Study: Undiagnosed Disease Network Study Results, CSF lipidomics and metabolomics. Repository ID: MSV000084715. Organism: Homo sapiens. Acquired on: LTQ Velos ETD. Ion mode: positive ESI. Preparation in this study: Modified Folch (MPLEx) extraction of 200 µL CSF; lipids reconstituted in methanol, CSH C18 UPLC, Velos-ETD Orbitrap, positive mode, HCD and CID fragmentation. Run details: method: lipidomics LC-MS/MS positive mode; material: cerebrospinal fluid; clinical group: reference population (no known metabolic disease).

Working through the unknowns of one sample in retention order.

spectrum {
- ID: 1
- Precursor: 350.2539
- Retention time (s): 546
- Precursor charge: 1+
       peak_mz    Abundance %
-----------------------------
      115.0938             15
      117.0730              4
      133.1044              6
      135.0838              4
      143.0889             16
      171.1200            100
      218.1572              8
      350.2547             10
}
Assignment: Tentative formulas, best first: C18H40NOS2+, score 0.21.

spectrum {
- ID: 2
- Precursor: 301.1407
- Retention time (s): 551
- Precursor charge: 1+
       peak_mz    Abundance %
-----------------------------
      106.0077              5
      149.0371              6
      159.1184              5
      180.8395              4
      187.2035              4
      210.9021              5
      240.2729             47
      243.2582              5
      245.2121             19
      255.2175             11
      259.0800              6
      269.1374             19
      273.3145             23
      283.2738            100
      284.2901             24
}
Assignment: Ion formula C16H22NaO4+; adduct and structure open. Another ion of the same compound would help confirm this.

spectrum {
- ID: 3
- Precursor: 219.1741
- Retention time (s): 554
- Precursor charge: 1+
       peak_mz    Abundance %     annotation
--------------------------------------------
      119.8714              2
      121.1643              4
      159.0757             21
      159.9679              4
      161.0590              3
      174.0106              3
      178.0495             11
      191.2162              8
      200.9769             11
      203.1434            100 C14H19O+ (CH4 lost)
}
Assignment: Ion formula probably C15H23O+.

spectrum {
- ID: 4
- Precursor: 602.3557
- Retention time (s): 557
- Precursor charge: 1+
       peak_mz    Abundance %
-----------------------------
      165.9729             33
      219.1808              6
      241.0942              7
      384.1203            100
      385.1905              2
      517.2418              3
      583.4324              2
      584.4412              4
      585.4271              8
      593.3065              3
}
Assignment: Ion formula C34H49N3NaO5+; adduct and structure open. A better scan would help confirm this.

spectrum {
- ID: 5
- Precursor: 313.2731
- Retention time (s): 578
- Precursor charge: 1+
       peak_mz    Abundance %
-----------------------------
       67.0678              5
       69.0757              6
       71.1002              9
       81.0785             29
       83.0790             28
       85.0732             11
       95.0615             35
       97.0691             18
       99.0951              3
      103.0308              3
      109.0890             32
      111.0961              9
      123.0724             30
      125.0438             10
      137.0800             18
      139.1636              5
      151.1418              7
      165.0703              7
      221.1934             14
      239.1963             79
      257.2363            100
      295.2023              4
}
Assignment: Ion formula probably C19H37O3+. A better scan would help confirm this. Much of the strong signal is not assigned to this ion.

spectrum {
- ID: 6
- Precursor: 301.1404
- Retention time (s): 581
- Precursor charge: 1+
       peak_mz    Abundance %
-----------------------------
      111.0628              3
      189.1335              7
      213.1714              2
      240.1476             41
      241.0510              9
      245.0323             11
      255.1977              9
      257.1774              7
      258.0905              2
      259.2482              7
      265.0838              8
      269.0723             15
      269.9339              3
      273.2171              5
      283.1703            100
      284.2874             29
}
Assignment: Ion formula C16H22NaO4+; adduct and structure open. Another ion of the same compound would help confirm this.

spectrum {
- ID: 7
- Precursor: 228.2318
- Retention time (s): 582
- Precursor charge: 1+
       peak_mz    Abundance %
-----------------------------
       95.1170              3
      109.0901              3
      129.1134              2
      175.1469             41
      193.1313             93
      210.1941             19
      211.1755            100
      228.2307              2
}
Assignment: Ion formula C14H30NO+; adduct and structure open. A better scan would help confirm this. Much of the strong signal is not assigned to this ion.

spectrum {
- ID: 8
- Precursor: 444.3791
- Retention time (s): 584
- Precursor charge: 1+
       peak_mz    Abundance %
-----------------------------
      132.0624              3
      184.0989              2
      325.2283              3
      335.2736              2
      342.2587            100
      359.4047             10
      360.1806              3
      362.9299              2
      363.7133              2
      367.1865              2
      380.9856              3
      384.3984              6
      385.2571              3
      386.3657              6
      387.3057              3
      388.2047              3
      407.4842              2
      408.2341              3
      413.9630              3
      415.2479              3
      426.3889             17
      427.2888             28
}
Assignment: Ion formula probably C24H50N3O4+. A better scan would help confirm this. Much of the strong signal is not assigned to this ion.

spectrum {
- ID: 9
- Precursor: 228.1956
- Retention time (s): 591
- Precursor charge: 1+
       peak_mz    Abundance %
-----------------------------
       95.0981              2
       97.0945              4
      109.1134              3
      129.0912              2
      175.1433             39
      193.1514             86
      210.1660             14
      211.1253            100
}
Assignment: Ion formula probably C13H26NO2+. A better scan would help confirm this. Much of the strong signal is not assigned to this ion.

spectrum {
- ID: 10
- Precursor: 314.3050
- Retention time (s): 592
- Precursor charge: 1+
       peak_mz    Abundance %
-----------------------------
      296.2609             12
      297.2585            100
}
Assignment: Ion formula C19H40NO2+; adduct and structure open. Much of the strong signal is not assigned to this ion.

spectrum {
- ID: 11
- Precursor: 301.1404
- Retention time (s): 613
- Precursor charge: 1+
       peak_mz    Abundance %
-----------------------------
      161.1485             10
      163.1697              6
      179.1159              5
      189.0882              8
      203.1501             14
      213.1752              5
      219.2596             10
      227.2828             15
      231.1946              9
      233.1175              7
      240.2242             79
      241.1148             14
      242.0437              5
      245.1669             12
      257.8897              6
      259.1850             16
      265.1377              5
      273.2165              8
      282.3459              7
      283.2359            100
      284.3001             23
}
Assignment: Ion formula C16H22NaO4+; adduct and structure open. Another ion of the same compound would help confirm this.

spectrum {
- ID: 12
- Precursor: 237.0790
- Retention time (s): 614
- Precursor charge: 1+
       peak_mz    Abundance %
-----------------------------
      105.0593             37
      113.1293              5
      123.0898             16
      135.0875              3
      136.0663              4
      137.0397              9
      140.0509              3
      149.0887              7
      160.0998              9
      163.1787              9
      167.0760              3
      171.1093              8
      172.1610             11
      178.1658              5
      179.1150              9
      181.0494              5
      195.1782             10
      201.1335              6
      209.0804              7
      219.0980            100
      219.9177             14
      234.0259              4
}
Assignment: Ion formula probably C12H14ClN2O+. A better scan would help confirm this. Much of the strong signal is not assigned to this ion.

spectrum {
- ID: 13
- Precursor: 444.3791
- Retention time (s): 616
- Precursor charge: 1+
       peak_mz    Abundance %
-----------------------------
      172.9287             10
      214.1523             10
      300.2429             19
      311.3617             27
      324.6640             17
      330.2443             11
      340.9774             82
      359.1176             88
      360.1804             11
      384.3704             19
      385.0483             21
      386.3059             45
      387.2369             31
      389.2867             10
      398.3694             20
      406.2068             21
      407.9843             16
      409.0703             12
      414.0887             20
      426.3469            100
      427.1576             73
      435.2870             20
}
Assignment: Likely siloxane background ion. A better scan would help confirm this.

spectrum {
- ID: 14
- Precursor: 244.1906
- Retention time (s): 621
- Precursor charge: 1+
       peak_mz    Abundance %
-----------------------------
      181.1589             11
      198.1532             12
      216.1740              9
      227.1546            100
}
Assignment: Ion formula C13H26NO3+; adduct and structure open. A better scan would help confirm this. Much of the strong signal is not assigned to this ion.

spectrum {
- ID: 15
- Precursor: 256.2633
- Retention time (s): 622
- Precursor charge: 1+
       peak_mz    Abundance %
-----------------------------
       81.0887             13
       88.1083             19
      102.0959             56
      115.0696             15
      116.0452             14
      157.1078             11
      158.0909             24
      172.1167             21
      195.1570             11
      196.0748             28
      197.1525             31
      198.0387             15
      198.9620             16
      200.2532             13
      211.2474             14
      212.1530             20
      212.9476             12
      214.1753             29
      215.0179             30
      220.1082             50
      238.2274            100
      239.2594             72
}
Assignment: Ion formula probably C16H34NO+.

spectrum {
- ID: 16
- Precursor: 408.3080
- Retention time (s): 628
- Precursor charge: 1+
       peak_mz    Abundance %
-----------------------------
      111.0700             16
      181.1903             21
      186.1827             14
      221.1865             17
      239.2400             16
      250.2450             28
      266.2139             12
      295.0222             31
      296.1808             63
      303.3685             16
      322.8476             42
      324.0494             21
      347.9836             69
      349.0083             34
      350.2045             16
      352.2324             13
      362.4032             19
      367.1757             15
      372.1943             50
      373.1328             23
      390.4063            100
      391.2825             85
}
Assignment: Ion formula probably C22H43NNaO4+. A better scan would help confirm this. Much of the strong signal is not assigned to this ion.

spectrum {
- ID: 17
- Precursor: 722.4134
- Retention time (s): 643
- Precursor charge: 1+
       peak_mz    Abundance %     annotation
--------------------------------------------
      191.1433              2     C13H19O+
      213.1254             16   C13H18NaO+
      532.2789             47
      722.4141            100 C42H57N3NaO6+ (precursor)
}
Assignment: [M+Na]+ of C42H57N3O6; best candidate, uncertain: Antioxidant TH-1790, Cc1cc(C(C)(C)C)c(O)c(C)c1Cn1c(=O)n(Cc2c(C)cc(C(C)(C)C)c(O)c2C)c(=O)n(Cc2c(C)cc(C(C)(C)C)c(O)c2C)c1=O. Class: Benzene and substituted derivatives.
Candidates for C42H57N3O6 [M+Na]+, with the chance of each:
  Antioxidant TH-1790, Cc1cc(C(C)(C)C)c(O)c(C)c1Cn1c(=O)n(Cc2c(C)cc(C(C)(C)C)c(O)c2C)c(=O)n(Cc2c(C)cc(C(C)(C)C)c(O)c2C)c1=O: 0.57
  CCc1cc(Cn2c(=O)n(Cc3cc(CC)c(O)c(C(C)(C)C)c3)c(=O)n(Cc3cc(CC)c(O)c(C(C)(C)C)c3)c2=O)cc(C(C)(C)C)c1O: 0.04
  CC(C)c1cc(Cn2c(=O)n(Cc3cc(C(C)C)c(O)c(C(C)C)c3)c(=O)n(Cc3cc(C(C)C)c(O)c(C(C)C)c3)c2=O)cc(C(C)C)c1O: 0.04
  not listed: 0.35

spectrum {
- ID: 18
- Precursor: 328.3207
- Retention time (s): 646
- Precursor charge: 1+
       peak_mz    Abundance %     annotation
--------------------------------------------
       95.0853             11       C7H11+
       97.1009              6       C7H13+
      109.1011              9       C8H13+
      111.1168              4
      123.1169              5       C9H15+
      137.1326              3
      215.0705              3
      267.2683              6 C18H35O+ (C2H7NO lost)
      310.3107             29 C20H40NO+ (H2O lost)
      311.2945             97 C20H39O2+ (NH3 lost)
      328.3211            100 C20H42NO2+ (precursor)
}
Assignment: [M+H]+ of C20H41NO2; probably NAE 18:0, CCCCCCCCCCCCCCCCCC(=O)NCCO or a near isomer. Class: Organonitrogen compounds.
Candidates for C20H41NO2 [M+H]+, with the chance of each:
  NAE 18:0, CCCCCCCCCCCCCCCCCC(=O)NCCO: 0.70
  not listed: 0.30

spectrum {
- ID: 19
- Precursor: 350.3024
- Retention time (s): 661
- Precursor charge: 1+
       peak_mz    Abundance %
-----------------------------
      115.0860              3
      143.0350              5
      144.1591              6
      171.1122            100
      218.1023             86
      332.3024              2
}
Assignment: Ion formula C20H41NNaO2+; adduct and structure open. Another ion of the same compound would help confirm this. Much of the strong signal is not assigned to this ion.

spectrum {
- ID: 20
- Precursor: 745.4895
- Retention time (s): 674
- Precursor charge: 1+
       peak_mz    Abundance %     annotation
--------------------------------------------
      203.1201              6
      219.1501            100   C13H19N2O+
      616.3014              2
      672.3102             11
      726.8677              2
      728.2815             39
}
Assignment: Likely formula C44H61N3O6 ([M+NH4]+, ion C44H65N4O6+). Another ion of the same compound would help confirm this.

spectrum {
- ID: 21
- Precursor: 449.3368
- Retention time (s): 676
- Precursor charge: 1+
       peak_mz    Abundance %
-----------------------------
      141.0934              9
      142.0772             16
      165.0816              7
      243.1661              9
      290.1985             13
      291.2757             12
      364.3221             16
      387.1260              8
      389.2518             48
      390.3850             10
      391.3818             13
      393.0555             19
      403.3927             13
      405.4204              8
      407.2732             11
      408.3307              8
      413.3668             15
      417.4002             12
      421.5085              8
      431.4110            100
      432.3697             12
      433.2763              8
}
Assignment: Ion formula probably C26H45N2O4+. A better scan would help confirm this. Much of the strong signal is not assigned to this ion.

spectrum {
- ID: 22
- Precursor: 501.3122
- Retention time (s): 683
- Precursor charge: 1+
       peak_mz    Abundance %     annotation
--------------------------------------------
      333.1258             10   C18H22O4P+
      389.1882            100   C22H30O4P+
      445.2511             41 C26H38O4P+ (C4H8 lost)
      501.3145              7 C30H46O4P+ (precursor)
}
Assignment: Likely formula C30H45O4P ([M+H]+, ion C30H46O4P+).
Candidates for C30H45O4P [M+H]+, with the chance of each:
  CC1c2cc(C(C)(C)C)cc(C(C)(C)C)c2OP(=O)(O)Oc2c1cc(C(C)(C)C)cc2C(C)(C)C: 0.22
  Cc1c(C(C)(C)C)cc(C(C)(C)C)c2c1-c1c(C)c(C(C)(C)C)cc(C(C)(C)C)c1OP(=O)(O)O2: 0.06
  CC(C)(C)c1cc2c(c(C(C)(C)C)c1)OP(=O)(O)Oc1c(cc(C(C)(C)C)cc1C(C)(C)C)CC2: 0.04
  not listed: 0.68
